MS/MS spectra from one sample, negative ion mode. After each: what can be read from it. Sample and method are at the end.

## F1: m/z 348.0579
**DOMINANT** 78.9578 [O3P-] / 80.9656
**INTERMEDIATE** 96.9662 / 98.9717 / 98.9787 / 134.0466 [C4H8NO4-] / 150.9743 / 348.0544
**MINOR** 128.0408 / 136.0403 [C7H6NO2-]
Call: Likely formula C11H16N3O8P ([M-H]-, ion C11H15N3O8P-). Retention time: 7.5 min.
Possible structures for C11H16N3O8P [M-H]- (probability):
- C=Cc1cn(C2OC(COP(=O)(O)O)C(O)C2O)c(=O)nc1N (in silico), p=0.09
- O=c1nc2c(cn1C1CC(O)C(COP(=O)(O)O)O1)CCON2, p=0.04
- not listed, p=0.87

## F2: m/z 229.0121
**DOMINANT** 78.9591 [O3P-]
**INTERMEDIATE** 96.9691 [H2O4P-]
**MINOR** 138.9783
Call: [M-H]- of C5H11O8P; best candidate, uncertain: Ribose-5-phosphate, O=CC(O)C(O)C(O)COP(=O)(O)O. Retention time: 7.5 min.
Possible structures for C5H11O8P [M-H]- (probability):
- Ribose-5-phosphate, O=CC(O)C(O)C(O)COP(=O)(O)O, p=0.54
- Ribose 5-phosphate, O=P(O)(O)OCC1OC(O)C(O)C1O, p=0.08
- ribose 1-phosphate, O=P(O)(O)OC1OC(CO)C(O)C1O, p=0.06
- not listed, p=0.32

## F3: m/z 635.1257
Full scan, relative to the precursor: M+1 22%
**DOMINANT** 290.0900 / 322.0437 / 344.0190 / 380.0202 / 635.1255 [C20H29N4NaO16P- precursor]
**INTERMEDIATE** 87.0054 [CH4NaO3-] / 96.9677 / 171.9793 / 282.0313 / 301.0180
Call: [M+Na-2H]- of C20H31N4O16P; best candidate, uncertain: CMP-N-acetyl-beta-neuraminate, CC(=O)NC1C(O)CC(OP(=O)(O)OCC2OC(n3ccc(N)nc3=O)C(O)C2O)(C(=O)O)OC1C(O)C(O)CO. Likely class: Pyrimidine nucleotides. This ion alone may not settle the call. Retention time: 7.5 min.

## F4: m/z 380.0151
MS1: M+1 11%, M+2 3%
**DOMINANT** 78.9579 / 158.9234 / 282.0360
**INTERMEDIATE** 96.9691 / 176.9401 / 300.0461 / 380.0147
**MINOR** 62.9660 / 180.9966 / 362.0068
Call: Likely formula C8H17NO12P2 ([M-H]-, ion C8H16NO12P2-). Retention time: 7.5 min.

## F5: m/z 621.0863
**DOMINANT** 323.0279 / 380.0147
**INTERMEDIATE** 241.0132 / 565.0498 [C15H23N2O17P2- (loss of C2H4N2)] / 604.0552 [C17H24N3O17P2- (loss of NH3)]
**MINOR** 78.9579 / 158.9216 / 282.0266 / 384.9915 / 621.0783 [C17H27N4O17P2- precursor]
Call: Ion formula probably C17H27N4O17P2-. Retention time: 7.5 min.
Possible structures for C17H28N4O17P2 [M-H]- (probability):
- NCCNC(=O)C1OC(OP(=O)(O)OP(=O)(O)OCC2OC(n3ccc(=O)[nH]c3=O)C(O)C2O)C(O)C(O)C1O, p=0.34
- NCC(=O)NC1C(OP(=O)(O)OP(=O)(O)OCC2OC(n3ccc(=O)[nH]c3=O)C(O)C2O)OC(CO)C(O)C1O, p=0.10
- not listed, p=0.56

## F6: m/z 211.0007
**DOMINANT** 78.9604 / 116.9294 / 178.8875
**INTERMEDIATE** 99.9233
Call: Likely inorganic or metal-containing ion. Retention time: 7.5 min.

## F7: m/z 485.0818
**DOMINANT** 78.9579 [O3P-] / 241.0067 / 323.0280 [C9H12N2O9P-] / 485.0807 [C15H22N2O14P- precursor]
**INTERMEDIATE** 96.9677 / 111.0239 / 373.0512 / 442.0626 [C13H19N2O13P-•] / 467.0755
**MINOR** 158.9252
Call: Likely formula C15H23N2O14P ([M-H]-, ion C15H22N2O14P-). A better scan would help confirm this. Retention time: 7.5 min.
Possible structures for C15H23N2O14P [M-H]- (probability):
- O=c1ccn(C2OC(COP(=O)(O)OC3OC(CO)C(O)C(O)C3O)C(O)C2O)c(=O)[nH]1, p=0.13
- O=CC(OP(=O)(O)OCC1OC(n2ccc(=O)[nH]c2=O)C(O)C1O)C(O)C(O)C(O)CO, p=0.06
- O=c1ccn(C2OC(COP(=O)(O)OCC3OC(O)C(O)C(O)C3O)C(O)C2O)c(=O)[nH]1, p=0.04
- O=CC(O)C(O)C(O)C(CO)OP(=O)(O)OCC1OC(n2ccc(=O)[nH]c2=O)C(O)C1O, p=0.04
- O=c1ccn(C2OC(COP(=O)(O)OC3C(O)C(O)C(O)C(O)C3O)C(O)C2O)c(=O)[nH]1, p=0.03
- not listed, p=0.70

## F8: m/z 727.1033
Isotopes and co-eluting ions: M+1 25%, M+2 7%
**DOMINANT** 727.1039 [C21H33N2O22P2- precursor]
**INTERMEDIATE** 259.0224 / 323.0255 / 402.9940 [C9H13N2O12P2-] / 403.0645 / 485.0838 / 565.0533
**MINOR** 380.0148 / 384.9889 / 483.0372
Call: Tentatively O=c1ccn(C2OC(COP(=O)(O)OP(=O)(O)OC3OC(CO)C(OC4OC(CO)C(O)C(O)C4O)C(O)C3O)C(O)C2O)c(=O)[nH]1 or a related isomer (C21H34N2O22P2, [M-H]-). Retention time: 7.5 min.
Possible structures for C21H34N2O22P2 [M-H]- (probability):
- O=c1ccn(C2OC(COP(=O)(O)OP(=O)(O)OC3OC(CO)C(OC4OC(CO)C(O)C(O)C4O)C(O)C3O)C(O)C2O)c(=O)[nH]1, p=0.18
- O=c1nc(OC2OC(CO)C(O)C(O)C2O)ccn1C1OC(COP(=O)(O)OP(=O)(O)OC2OC(CO)C(O)C(O)C2O)C(O)C1O (in silico), p=0.04
- O=c1ccn(C2OC(COP(=O)(OC3OC(CO)C(O)C(O)C3O)OP(=O)(O)OC3OC(CO)C(O)C(O)C3O)C(O)C2O)c(=O)[nH]1 (in silico), p=0.03
- not listed, p=0.75

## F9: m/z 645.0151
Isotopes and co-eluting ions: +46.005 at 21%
**DOMINANT** 158.9287 / 320.9804 / 402.9938 / 482.9722 / 645.0187 [C15H24N2O20P3- precursor]
**INTERMEDIATE** 176.9364 / 305.0220 [C14H10O6P-] / 320.9553 / 384.9915 / 547.0125
Call: Tentatively O=c1ccn(C2OC(COP(=O)(O)OP(=O)(O)OP(=O)(O)OC3OC(CO)C(O)C(O)C3O)C(O)C2O)c(=O)[nH]1 or a related isomer (C15H25N2O20P3, [M-H]-). Likely class: Pyrimidine nucleotides. Retention time: 7.5 min.
Possible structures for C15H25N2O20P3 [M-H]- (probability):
- O=c1ccn(C2OC(COP(=O)(O)OP(=O)(O)OP(=O)(O)OC3OC(CO)C(O)C(O)C3O)C(O)C2O)c(=O)[nH]1, p=0.65
- not listed, p=0.35

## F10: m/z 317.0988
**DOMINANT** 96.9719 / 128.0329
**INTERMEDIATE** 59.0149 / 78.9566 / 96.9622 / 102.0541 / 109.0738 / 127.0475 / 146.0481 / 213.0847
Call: Ion formula probably C12H17N2O8-. Retention time: 7.6 min.

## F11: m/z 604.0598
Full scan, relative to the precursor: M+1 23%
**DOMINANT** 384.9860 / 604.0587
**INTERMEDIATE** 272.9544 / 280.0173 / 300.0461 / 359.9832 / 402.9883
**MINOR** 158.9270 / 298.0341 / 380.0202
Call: Likely formula C17H25N3O17P2 ([M-H]-, ion C17H24N3O17P2-). Retention time: 7.6 min.
Possible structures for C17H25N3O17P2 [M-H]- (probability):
- CC(=O)NC1C(OP(=O)(O)OP(=O)(O)OCC2OC(n3ccc(=O)[nH]c3=O)C(O)C2O)OC(C=O)C(O)C1O, p=0.43
- not listed, p=0.57

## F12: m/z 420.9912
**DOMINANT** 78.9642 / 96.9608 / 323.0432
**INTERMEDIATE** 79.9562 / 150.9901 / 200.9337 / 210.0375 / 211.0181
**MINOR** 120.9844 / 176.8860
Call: Likely inorganic or metal-containing ion. Retention time: 7.6 min.

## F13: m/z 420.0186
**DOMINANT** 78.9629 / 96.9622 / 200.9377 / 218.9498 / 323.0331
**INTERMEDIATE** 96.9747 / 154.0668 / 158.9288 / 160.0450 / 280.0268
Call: Likely inorganic or metal-containing ion. Retention time: 7.6 min.

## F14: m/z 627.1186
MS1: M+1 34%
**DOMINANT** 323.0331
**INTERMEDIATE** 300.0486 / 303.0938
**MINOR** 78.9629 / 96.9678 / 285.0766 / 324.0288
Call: Formula candidates: C19H32O21P-, score 0.38. Retention time: 7.6 min.

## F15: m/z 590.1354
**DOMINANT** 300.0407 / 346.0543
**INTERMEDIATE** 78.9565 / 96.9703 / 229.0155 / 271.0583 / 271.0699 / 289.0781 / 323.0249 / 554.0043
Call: Not annotated. The spectrum may be mixed. Retention time: 7.6 min.

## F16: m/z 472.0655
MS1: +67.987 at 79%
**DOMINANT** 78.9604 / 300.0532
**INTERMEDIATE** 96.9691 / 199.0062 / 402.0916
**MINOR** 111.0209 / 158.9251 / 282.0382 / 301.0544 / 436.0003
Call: Likely metal adduct ion. Retention time: 7.6 min.

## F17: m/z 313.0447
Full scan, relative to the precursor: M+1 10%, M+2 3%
**DOMINANT** 78.9591 [O3P-] / 96.9691 [H2O4P-]
**INTERMEDIATE** 101.0359 [C3H5N2O2-] / 138.9799 [C2H4O5P-]
**MINOR** 73.0388 / 101.0218 / 115.0513 / 125.0283 / 143.0478 / 143.0545
Call: [M-H]- of C8H15N2O9P; best candidate, uncertain: Phosphoribosyl-N-formylglycineamide, O=CNCC(=O)NC1OC(COP(=O)(O)O)C(O)C1O. Retention time: 7.6 min.
Possible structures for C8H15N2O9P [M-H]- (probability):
- Phosphoribosyl-N-formylglycineamide, O=CNCC(=O)NC1OC(COP(=O)(O)O)C(O)C1O, p=0.66
- O=CNCC(=O)NC1OCC(O)C(O)C1OP(=O)(O)O, p=0.03
- not listed, p=0.31

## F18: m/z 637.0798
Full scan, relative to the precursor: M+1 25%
**DOMINANT** 313.0472 / 323.0278
**INTERMEDIATE** 96.9691 [H2O4P-] / 271.0563 / 300.0508 / 346.0389
**MINOR** 78.9516 / 138.9782 / 272.0612 / 312.9503
Call: Ion formula probably C17H27N4O18P2-. This ion alone may not settle the call. Retention time: 7.7 min.

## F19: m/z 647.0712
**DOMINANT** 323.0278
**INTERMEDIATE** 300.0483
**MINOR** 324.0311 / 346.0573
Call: Formula candidates: C24H24O19P-, score 0.09. Retention time: 7.7 min.

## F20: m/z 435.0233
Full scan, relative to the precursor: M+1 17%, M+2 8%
**DOMINANT** 78.9578 [O3P-] / 96.9690 [H2O4P-] / 323.0251
**INTERMEDIATE** 111.0194 [C4H3N2O2-] / 138.9848 / 210.9975 / 280.0194
**MINOR** 150.9830 / 192.9906 / 355.0836
Call: Ion formula probably C10H17N2O13P2-. This ion alone may not settle the call. Retention time: 7.7 min.

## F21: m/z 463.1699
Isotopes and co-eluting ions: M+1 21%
**DOMINANT** 96.9676 / 113.0361 [C4H5N2O2-] / 128.0360 [C5H6NO3-] / 146.0480 [C8H6N2O-•] / 323.0302 / 343.1201
**INTERMEDIATE** 78.9578 / 196.0753 / 211.0016 / 243.0547
Call: Likely formula C17H28N4O11 ([M-H]-, ion C17H27N4O11-). A better scan would help confirm this. Retention time: 7.7 min.

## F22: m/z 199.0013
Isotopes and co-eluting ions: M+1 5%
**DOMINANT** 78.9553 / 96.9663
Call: The ion is C4H8O7P-. A better scan would help confirm this. Much of the strong signal is not assigned to this ion. Retention time: 7.7 min.

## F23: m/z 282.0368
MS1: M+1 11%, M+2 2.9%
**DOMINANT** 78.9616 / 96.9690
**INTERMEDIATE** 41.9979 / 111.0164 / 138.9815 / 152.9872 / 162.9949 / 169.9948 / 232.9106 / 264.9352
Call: Ion formula probably C8H13NO8P-. This ion alone may not settle the call. Much of the strong signal is not assigned to this ion. Retention time: 7.7 min.

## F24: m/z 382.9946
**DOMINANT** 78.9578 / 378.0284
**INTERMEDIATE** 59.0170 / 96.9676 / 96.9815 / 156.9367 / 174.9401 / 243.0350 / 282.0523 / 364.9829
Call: Mass differences fit H2O to 364.9829. Retention time: 7.7 min.

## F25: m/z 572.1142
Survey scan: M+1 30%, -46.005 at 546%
**DOMINANT** 300.0461 / 323.0331 / 437.0575 / 572.1129 [C19H23N7O12P- precursor]
**INTERMEDIATE** 78.9579 [O3P-] / 96.9677 / 134.0484 / 211.0018 / 328.0350 / 529.0999
Call: Ion formula probably C19H23N7O12P-. Retention time: 7.7 min.

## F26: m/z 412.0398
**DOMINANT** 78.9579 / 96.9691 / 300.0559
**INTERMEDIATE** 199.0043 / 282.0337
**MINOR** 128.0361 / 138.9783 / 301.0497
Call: Likely inorganic or metal-containing ion. Retention time: 7.7 min.

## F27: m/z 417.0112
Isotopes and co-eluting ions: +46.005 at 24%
**DOMINANT** 78.9592 [O3P-] / 96.9705 [H2O4P-] / 192.9869 [C4H3NO8-•] / 300.0413
**INTERMEDIATE** 110.9855 [CH4O4P-] / 111.0166 / 168.9925 [C2H7N2O3P2-] / 183.0745 / 199.0023 [C4H8O7P-] / 304.9828
Call: Ion formula probably C10H15N2O12P2-. Retention time: 7.7 min.
Possible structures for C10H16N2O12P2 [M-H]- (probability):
- COP(=O)(O)OP(=O)(O)OCC1OC(n2ccc(=O)[nH]c2=O)C(O)C1O, p=0.15
- COP(=O)(O)OC1C(COP(=O)(O)O)OC(n2ccc(=O)[nH]c2=O)C1O, p=0.06
- COc1ccn(C2OC(COP(=O)(O)OP(=O)(O)O)C(O)C2O)c(=O)n1, p=0.03
- not listed, p=0.76

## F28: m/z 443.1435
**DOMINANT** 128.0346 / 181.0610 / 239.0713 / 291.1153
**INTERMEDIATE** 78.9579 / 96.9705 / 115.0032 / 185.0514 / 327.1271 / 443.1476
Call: Small ions: 115.0032 C4H3O4-. Retention time: 7.7 min.

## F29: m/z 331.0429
**DOMINANT** 78.9591 [O3P-] / 259.0110
**INTERMEDIATE** 96.9663 / 115.0032 [C4H3O4-] / 150.9831 / 214.9635 / 241.0175
**MINOR** 57.9778 / 96.0071 / 96.9719
Call: Likely formula C9H17O11P ([M-H]-, ion C9H16O11P-). A better scan would help confirm this. Retention time: 7.7 min.
Possible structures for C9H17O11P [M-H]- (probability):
- O=C(CO)COP(=O)(O)OC1C(O)C(O)C(O)C(O)C1O (in silico), p=0.17
- O=C(O)CCOP(=O)(O)OC1C(O)C(O)C(O)C(O)C1O (in silico), p=0.03
- not listed, p=0.80

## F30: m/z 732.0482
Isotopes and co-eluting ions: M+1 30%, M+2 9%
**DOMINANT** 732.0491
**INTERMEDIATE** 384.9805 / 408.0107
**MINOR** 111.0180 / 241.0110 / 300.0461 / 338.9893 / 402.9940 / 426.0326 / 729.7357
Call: Likely formula C19H26N7O18P3 ([M-H]-, ion C19H25N7O18P3-). Retention time: 7.7 min.
Possible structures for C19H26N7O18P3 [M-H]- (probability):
- Nc1nc2c(ncn2C2CC(O)C(COP(=O)(O)OP(=O)(O)OP(=O)(O)OCC3OC(n4ccc(=O)[nH]c4=O)C(O)C3O)O2)c(=O)[nH]1, p=0.20
- Nc1ncnc2c1ncn2C1OC(COP(=O)(O)OP(=O)(O)OP(=O)(O)OCC2OC(n3ccc(=O)[nH]c3=O)C(O)C2O)C(O)C1O, p=0.14
- Nc1ncnc2c1ncn2C1OC(CO)C(OP(=O)(O)OP(=O)(O)OP(=O)(O)OCC2OC(n3ccc(=O)[nH]c3=O)C(O)C2O)C1O, p=0.12
- Nc1nc2c(ncn2C2OC(COP(=O)(O)OP(=O)(O)OP(=O)(O)OCC3OC(n4ccc(=O)[nH]c4=O)C(O)C3O)CC2O)c(=O)[nH]1, p=0.12
- not listed, p=0.42

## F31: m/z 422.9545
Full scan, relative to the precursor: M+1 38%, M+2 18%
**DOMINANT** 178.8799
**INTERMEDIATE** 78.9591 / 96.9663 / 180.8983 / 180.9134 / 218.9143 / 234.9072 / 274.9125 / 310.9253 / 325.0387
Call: Likely inorganic or metal-containing ion. Retention time: 7.7 min.

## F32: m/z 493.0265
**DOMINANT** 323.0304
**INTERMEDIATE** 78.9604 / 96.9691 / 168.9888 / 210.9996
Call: Ion formula probably C12H19N2O15P2-. Retention time: 7.7 min.

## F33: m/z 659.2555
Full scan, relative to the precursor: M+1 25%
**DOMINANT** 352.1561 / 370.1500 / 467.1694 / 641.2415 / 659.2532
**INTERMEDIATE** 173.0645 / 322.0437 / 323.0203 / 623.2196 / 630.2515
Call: Mass differences fit H2O to 641.2415. Formula candidates: C35H39N4O7S-, score 0.27. Retention time: 7.7 min.

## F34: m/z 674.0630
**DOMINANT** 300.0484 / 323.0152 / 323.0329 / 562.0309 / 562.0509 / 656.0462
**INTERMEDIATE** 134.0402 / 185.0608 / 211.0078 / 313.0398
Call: Ion formula probably C19H23N7NaO15P2-. This ion alone may not settle the call. Retention time: 7.7 min.

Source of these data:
Source: Homo sapiens
Mass spectrometer: ABI Sciex 6600 TripleTOF
Genotype: wild type
Material: Cultured cells
Strain: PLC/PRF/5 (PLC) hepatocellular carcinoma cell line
Sample: chromatography: HILIC; ACQUITY UPLC BEH Amide (100 x 2.1mm,1.7um)
Study: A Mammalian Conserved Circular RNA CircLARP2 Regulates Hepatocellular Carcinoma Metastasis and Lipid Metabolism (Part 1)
